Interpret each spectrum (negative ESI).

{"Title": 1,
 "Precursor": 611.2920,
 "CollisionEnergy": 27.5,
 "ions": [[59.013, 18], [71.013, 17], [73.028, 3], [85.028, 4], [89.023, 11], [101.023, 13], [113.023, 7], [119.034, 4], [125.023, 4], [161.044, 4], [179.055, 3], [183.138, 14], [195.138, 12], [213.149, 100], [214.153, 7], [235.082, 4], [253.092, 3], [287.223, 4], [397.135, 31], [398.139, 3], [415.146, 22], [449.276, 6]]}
Ion formula probably C27H47O15-.
Annotated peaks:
  183.138: C11H19O2-
  195.138: C12H19O2-
  213.149: C12H21O3-
  235.082: C9H15O7-
  397.135: C15H25O12-
  415.146: C15H27O13- (C12H20O2 lost)
  449.276: C22H41O9- (C5H6O6 lost)

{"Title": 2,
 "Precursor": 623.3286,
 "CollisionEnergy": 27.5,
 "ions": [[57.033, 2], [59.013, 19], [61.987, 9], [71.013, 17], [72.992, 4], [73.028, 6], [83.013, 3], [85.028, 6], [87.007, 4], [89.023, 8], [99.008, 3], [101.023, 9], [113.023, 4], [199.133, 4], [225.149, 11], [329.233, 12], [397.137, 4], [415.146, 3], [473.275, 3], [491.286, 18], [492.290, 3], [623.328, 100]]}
Precursor loses C5H8O4 to 491.286. Candidate ion formulas, none certain: C30H47N4O10- (83% of fragment height). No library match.

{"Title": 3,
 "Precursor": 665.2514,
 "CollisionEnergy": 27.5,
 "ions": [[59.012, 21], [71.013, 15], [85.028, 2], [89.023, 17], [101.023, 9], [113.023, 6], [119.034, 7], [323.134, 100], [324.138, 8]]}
Candidate ion formulas, none certain: C26H41N4O16- (97% of fragment height). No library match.

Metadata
Organism listed for the study: Polygonatum cyrtonema
Acquired on: Q Exactive
Study: Reference metabolome of Polygonatum cyrtonema, several tissues, redundant spectra removed
